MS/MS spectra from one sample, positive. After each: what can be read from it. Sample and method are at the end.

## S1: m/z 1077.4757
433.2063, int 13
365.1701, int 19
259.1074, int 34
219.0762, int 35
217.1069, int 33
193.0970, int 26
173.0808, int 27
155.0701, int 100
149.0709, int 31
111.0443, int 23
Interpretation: Formula: undetermined. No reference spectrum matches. RT 340 s.

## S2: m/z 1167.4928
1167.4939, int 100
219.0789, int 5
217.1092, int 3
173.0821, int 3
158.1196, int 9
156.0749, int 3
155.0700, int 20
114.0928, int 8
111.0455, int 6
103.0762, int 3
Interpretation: Small ions: 103.0762 C5H11O2+. Formula: undetermined. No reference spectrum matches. RT 341 s.

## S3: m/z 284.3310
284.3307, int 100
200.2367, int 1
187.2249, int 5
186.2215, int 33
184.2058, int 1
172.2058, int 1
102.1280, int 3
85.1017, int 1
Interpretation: Tentative composition C19H42N+. RT 341 s.
Annotated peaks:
m/z 102.1280 C6H16N+ loss of C13H26
m/z 186.2215 C12H28N+ loss of C7H14
m/z 284.3307 C19H42N+ (precursor)

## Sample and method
Organism or sample type: Homo sapiens
Acquired on: Q Exactive
Preparation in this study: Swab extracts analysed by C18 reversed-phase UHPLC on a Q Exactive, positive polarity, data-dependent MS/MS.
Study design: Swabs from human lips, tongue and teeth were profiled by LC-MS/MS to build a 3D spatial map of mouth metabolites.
Method: C18 RP-UHPLC, Q Exactive, positive mode
Material: mouth swab
Project: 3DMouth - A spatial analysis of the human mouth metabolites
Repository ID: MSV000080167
